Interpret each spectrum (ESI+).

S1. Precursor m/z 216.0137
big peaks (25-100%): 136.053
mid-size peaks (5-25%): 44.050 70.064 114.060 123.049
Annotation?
The ion is C4H8N3NaO4P+. Another ion of the same compound would help confirm this. Much of the strong signal is not assigned to this ion. Retention time: 7.6 min.

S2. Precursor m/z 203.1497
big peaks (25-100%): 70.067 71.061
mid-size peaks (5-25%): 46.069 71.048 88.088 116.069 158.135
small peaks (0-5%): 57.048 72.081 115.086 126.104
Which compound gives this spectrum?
The ion is C8H19N4O2+. This scan alone may not settle the call. Much of the strong signal is not assigned to this ion. Retention time: 7.4 min.

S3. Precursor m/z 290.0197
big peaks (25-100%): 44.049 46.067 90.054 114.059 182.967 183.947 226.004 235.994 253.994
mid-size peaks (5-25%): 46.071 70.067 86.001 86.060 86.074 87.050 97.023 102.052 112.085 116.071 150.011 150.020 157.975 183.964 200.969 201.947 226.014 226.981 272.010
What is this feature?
Losses from the precursor: H2O to 272.010, CH2O2 + H2O to 226.004. Small ions: 86.060 C4H8NO+, 44.049 C2H6N+. Ranked ion formulas (unconfirmed): C5H13N3O7PS+ 0.12. Retention time: 7.6 min.

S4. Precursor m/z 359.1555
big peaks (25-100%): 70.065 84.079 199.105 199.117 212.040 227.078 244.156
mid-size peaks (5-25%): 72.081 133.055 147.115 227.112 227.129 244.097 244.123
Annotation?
Losses from the precursor: C5H8O4 to 227.112. Small ions: 84.079 C5H10N+, 72.081 C4H10N+, 70.065 C4H8N+. Often a marker: 84.079 (lysine or pipecolate immonium), 70.065 (proline immonium); isomers are possible. Retention time: 7.5 min.

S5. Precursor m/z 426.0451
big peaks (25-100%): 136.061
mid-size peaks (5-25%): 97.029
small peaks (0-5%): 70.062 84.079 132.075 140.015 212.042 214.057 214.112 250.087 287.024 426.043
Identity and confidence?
C11H17N5O9PS+; most likely C11H16N5O9PS as [M+H]+. No structure assigned. This scan alone may not settle the call. (p = 0.79). Retention time: 7.5 min.
Chance of each structure for C11H16N5O9PS [M+H]+: CS(=O)(=O)OP(=O)(O)OCC1OC(n2cnc3c(N)ncnc32)C(O)C1O (in silico) 0.14 | Nc1ncnc2c1ncn2C1OC(COP(=O)(O)CS(=O)(=O)O)C(O)C1O 0.03 | other 0.83
Annotated peaks: 426.043 precursor | 97.029 C5H5O2+

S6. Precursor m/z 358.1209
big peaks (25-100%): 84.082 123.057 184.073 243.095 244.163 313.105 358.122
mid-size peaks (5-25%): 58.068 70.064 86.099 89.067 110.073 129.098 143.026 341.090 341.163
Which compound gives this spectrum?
Small ions: 84.082 C5H10N+, 70.064 C4H8N+. Often a marker: 84.082 (lysine or pipecolate immonium), 70.064 (proline immonium); isomers are possible. Retention time: 7.4 min.

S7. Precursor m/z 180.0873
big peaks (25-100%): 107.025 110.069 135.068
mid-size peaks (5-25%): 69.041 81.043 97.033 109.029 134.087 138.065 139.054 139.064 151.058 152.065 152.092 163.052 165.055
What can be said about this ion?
Best ion formula, uncertain: C7H10N5O+. This scan alone may not settle the call. Much of the strong signal is not assigned to this ion. Retention time: 7.5 min.

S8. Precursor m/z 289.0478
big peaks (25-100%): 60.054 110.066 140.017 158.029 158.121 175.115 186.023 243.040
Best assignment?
The ion is C10H13N2O6S+. Another ion of the same compound would help confirm this. Much of the strong signal is not assigned to this ion. Retention time: 7.5 min.

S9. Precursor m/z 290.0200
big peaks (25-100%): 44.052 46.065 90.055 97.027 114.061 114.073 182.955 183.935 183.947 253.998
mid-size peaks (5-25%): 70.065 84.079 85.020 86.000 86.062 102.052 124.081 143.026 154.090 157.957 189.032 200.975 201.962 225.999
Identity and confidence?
Losses from the precursor: 2 H2O to 253.998. Small ions: 90.055 C3H8NO2+, 84.079 C5H10N+, 70.065 C4H8N+, 46.065 C2H8N+. Retention time: 7.5 min.

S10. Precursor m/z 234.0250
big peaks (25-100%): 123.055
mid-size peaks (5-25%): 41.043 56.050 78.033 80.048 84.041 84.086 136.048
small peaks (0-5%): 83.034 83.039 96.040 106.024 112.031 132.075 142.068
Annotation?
Likely Phosphocreatine, CN(CC(=O)O)C(=N)NP(=O)(O)O (C4H10N3O5P, [M+Na]+). Class: Carboxylic acids and derivatives. Another ion of the same compound would help confirm this. (p = 0.74) The spectrum may be mixed. Retention time: 7.5 min.
Annotated peaks: 136.048 C4H7N3NaO+ loss of H3PO4 | 84.041 C2H7NNaO+ | 80.048 C3H7NNa+ | 56.050 C3H6N+

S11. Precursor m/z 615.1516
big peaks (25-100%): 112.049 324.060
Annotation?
Likely CMP-N-acetyl-beta-neuraminate, CC(=O)NC1C(O)CC(OP(=O)(O)OCC2OC(n3ccc(N)nc3=O)C(O)C2O)(C(=O)O)OC1C(O)C(O)CO (C20H31N4O16P, [M+H]+). Class: Pyrimidine nucleotides. (p = 0.79). Retention time: 7.5 min.
Chance of each structure for C20H31N4O16P [M+H]+: CMP-N-acetyl-beta-neuraminate, CC(=O)NC1C(O)CC(OP(=O)(O)OCC2OC(n3ccc(N)nc3=O)C(O)C2O)(C(=O)O)OC1C(O)C(O)CO 0.79 | other 0.21
Annotated peaks: 112.049 C4H6N3O+ from *n1ccc(N)nc1=O

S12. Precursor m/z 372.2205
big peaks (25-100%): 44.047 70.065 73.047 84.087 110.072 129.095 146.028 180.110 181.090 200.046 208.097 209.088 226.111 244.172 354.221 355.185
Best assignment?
Best ion formula, uncertain: C16H30N5O5+. This scan alone may not settle the call. The spectrum may be mixed. Retention time: 7.4 min.

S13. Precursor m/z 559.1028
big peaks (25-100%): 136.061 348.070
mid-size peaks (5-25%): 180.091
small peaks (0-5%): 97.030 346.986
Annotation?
Ranked ion formulas (unconfirmed): C18H25N4NaO13P+ 0.24. Retention time: 7.6 min.

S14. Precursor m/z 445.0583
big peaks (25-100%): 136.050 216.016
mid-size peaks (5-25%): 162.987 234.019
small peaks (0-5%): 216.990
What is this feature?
Best ion formula, uncertain: C8H20N6NaO10P2+. Class: Carboxylic acids and derivatives. (p = 0.84). Retention time: 7.6 min.
Chance of each structure for C4H10N3O5P [2M+Na]+: Phosphocreatine, CN(CC(=O)O)C(=N)NP(=O)(O)O 0.30 | other 0.70
Annotated peaks: 136.050 C6H6N3O+

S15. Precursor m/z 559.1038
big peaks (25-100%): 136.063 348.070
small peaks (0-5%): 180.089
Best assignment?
Ranked ion formulas (unconfirmed): C18H25N4NaO13P+ 0.15. Retention time: 7.5 min.

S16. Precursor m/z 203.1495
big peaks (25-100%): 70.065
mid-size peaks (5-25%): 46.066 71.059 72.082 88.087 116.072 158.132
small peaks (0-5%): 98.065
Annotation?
Likely Symmetric dimethylarginine, CN=C(NC)NCCCC(N)C(=O)O (C8H18N4O2, [M+H]+). Class: Carboxylic acids and derivatives. This scan alone may not settle the call. (p = 0.86). Retention time: 7.5 min.
Chance of each structure for C8H18N4O2 [M+H]+: Symmetric dimethylarginine, CN=C(NC)NCCCC(N)C(=O)O 0.86 | other 0.14
Annotated peaks: 88.087 C3H10N3+ | 70.065 C4H8N+ | 46.066 C2H8N+

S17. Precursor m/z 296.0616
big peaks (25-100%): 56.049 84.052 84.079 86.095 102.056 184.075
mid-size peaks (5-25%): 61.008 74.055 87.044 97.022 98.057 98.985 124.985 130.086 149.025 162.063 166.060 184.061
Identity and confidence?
Small ions: 102.056 C4H8NO2+, 87.044 C4H7O2+, 86.095 C5H12N+, 84.079 C5H10N+, 56.049 C3H6N+. Often a marker: 84.079 (lysine or pipecolate immonium); isomers are possible. Retention time: 7.6 min.

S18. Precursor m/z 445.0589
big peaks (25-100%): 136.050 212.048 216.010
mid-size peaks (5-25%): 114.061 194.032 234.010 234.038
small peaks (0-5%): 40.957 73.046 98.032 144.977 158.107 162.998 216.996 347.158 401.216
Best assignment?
Best ion formula, uncertain: C8H20N6NaO10P2+. This scan alone may not settle the call. (p = 0.82). Retention time: 7.5 min.
Chance of each structure for C4H10N3O5P [2M+Na]+: Phosphocreatine, CN(CC(=O)O)C(=N)NP(=O)(O)O 0.30 | other 0.70
Annotated peaks: 136.050 C6H6N3O+

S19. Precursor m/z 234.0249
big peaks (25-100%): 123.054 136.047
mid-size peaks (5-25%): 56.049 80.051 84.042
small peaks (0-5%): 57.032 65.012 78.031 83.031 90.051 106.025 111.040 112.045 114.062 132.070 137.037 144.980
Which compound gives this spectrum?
Likely Phosphocreatine, CN(CC(=O)O)C(=N)NP(=O)(O)O (C4H10N3O5P, [M+Na]+). Class: Carboxylic acids and derivatives. Another ion of the same compound would help confirm this. (p = 0.74) The spectrum may be mixed. Retention time: 7.6 min.
Annotated peaks: 136.047 C4H7N3NaO+ loss of H3PO4 | 123.054 C4H8N2NaO+ | 84.042 C2H7NNaO+ | 56.049 C3H6N+

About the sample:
Organism or sample type: Homo sapiens
Instrument: ABI Sciex 6600 TripleTOF
Material: Cultured cells
Strain: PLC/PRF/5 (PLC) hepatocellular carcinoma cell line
Genotype: circLARP2 knockout
This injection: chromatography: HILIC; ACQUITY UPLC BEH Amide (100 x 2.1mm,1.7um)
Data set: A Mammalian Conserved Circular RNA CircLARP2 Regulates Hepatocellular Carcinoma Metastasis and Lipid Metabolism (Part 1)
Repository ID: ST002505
